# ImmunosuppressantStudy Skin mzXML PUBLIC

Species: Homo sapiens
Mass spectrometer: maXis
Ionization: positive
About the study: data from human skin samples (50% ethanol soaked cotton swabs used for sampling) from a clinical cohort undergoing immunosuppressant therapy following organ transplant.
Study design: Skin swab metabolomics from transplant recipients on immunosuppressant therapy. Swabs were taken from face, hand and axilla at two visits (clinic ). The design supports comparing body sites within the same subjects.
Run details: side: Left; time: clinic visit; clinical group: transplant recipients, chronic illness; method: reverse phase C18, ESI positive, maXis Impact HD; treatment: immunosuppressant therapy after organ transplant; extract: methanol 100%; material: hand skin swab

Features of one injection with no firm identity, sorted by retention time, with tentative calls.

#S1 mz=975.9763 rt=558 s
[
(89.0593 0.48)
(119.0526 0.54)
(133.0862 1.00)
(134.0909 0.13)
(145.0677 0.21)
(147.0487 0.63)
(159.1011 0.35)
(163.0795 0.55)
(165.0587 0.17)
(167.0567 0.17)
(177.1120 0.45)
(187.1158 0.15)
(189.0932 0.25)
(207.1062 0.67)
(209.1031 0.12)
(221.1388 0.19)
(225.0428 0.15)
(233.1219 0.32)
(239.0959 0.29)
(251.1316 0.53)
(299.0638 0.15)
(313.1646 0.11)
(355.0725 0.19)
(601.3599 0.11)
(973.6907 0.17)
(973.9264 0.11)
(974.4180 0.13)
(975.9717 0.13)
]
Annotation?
Fragments with one fitting formula: 89.0593 C4H9O2+. Often a marker: 89.0593 (polyethylene glycol unit); isomers are possible. No formula scored well. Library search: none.

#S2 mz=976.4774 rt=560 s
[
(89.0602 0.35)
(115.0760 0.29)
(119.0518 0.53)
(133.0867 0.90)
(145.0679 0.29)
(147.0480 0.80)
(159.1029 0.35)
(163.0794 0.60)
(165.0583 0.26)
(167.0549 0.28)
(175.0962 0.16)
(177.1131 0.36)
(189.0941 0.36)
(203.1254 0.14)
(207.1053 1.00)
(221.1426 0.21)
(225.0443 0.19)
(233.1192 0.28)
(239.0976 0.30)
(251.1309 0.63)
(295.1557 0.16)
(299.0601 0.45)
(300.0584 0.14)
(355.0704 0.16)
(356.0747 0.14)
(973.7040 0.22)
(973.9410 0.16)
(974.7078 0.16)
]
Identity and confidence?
Fragments with one fitting formula: 115.0760 C6H11O2+, 89.0602 C4H9O2+. Often a marker: 89.0602 (polyethylene glycol unit); isomers are possible. No formula scored well. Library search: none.

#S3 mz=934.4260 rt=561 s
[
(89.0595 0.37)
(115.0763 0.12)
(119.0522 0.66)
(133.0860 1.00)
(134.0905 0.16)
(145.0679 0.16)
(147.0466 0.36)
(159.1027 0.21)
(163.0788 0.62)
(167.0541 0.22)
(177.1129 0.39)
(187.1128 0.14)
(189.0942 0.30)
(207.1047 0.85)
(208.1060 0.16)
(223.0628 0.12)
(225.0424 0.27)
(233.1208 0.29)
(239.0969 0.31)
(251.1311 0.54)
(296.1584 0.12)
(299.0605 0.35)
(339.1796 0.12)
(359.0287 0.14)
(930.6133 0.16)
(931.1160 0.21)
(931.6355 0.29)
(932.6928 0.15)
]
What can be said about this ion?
Fragments with one fitting formula: 115.0763 C6H11O2+, 89.0595 C4H9O2+. Often a marker: 89.0595 (polyethylene glycol unit); isomers are possible. No formula scored well. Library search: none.

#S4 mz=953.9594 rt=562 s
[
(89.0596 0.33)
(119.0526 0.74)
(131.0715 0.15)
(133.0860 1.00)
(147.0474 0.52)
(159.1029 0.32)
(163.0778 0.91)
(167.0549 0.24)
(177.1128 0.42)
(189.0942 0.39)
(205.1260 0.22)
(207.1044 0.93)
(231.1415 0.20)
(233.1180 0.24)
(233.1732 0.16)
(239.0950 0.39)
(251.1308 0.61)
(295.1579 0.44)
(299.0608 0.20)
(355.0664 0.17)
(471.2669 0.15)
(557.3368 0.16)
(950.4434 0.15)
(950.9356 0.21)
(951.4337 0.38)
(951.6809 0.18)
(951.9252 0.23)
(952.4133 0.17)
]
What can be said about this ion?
Fragments with one fitting formula: 89.0596 C4H9O2+. Often a marker: 89.0596 (polyethylene glycol unit); isomers are possible. No formula scored well. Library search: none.

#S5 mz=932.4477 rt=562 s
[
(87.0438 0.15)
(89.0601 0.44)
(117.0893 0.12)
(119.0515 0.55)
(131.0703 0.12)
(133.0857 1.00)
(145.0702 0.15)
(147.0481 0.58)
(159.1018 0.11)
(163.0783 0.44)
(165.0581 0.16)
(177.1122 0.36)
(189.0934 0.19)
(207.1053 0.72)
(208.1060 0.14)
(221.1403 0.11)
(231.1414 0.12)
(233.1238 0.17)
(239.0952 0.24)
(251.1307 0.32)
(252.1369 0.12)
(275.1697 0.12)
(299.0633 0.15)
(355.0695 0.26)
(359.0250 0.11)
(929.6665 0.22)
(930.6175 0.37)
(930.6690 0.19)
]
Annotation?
Fragments with one fitting formula: 89.0601 C4H9O2+, 87.0438 C4H7O2+. Often a marker: 89.0601 (polyethylene glycol unit); isomers are possible. No formula scored well. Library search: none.

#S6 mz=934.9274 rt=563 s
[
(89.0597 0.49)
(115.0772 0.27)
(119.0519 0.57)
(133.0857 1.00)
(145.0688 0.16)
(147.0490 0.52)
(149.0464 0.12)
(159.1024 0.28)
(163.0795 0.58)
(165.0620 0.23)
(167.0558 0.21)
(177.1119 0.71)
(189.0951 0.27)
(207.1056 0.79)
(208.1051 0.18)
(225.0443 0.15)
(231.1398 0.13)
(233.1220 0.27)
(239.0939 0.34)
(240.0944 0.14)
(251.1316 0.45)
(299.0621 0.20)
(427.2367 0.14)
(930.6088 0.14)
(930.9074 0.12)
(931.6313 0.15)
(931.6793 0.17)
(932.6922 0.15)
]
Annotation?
Fragments with one fitting formula: 159.1024 C8H15O3+, 89.0597 C4H9O2+. Often a marker: 89.0597 (polyethylene glycol unit); isomers are possible. No formula scored well. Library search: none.

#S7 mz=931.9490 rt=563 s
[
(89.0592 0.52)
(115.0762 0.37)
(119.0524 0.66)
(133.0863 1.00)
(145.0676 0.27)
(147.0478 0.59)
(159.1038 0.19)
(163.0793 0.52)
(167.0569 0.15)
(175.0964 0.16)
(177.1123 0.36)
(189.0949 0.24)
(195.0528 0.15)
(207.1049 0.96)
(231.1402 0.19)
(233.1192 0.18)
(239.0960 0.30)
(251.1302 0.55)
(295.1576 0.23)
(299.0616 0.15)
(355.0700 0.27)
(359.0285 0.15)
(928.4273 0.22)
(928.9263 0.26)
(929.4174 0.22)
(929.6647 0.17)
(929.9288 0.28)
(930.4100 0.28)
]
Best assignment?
Fragments with one fitting formula: 115.0762 C6H11O2+, 89.0592 C4H9O2+. Often a marker: 89.0592 (polyethylene glycol unit); isomers are possible. No formula scored well. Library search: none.

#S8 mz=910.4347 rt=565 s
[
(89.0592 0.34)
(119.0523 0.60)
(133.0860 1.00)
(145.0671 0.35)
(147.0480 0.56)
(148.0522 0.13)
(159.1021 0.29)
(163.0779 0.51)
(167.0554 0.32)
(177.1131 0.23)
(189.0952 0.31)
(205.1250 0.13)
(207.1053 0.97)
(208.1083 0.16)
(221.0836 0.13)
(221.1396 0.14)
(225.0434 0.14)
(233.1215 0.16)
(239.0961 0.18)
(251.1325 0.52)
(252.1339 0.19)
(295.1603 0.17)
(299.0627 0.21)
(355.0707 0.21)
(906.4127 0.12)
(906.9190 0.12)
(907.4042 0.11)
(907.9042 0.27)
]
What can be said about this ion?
Fragments with one fitting formula: 159.1021 C8H15O3+, 89.0592 C4H9O2+. Often a marker: 89.0592 (polyethylene glycol unit); isomers are possible. No formula scored well. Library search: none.

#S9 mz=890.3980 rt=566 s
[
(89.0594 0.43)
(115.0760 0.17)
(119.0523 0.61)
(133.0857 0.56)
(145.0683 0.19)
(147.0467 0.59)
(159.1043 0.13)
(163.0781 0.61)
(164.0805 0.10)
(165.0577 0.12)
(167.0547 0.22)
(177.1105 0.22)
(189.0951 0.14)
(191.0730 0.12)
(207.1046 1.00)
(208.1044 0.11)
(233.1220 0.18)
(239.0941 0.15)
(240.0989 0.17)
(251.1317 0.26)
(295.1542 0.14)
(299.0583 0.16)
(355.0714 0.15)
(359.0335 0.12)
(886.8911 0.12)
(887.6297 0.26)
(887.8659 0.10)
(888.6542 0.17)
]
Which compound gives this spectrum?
Fragments with one fitting formula: 115.0760 C6H11O2+, 89.0594 C4H9O2+. Often a marker: 89.0594 (polyethylene glycol unit); isomers are possible. No formula scored well. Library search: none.

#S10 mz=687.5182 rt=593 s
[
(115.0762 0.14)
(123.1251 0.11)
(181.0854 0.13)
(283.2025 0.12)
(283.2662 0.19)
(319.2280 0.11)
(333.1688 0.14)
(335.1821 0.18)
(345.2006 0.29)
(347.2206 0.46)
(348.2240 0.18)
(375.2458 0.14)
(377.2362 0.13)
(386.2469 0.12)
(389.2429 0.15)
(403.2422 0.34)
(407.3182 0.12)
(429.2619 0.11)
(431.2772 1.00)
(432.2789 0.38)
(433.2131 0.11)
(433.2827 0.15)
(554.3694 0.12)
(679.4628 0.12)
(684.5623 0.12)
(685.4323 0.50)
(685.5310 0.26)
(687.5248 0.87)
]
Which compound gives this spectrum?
Best ion formula, uncertain: C42H71O7+. A better scan would help confirm this.
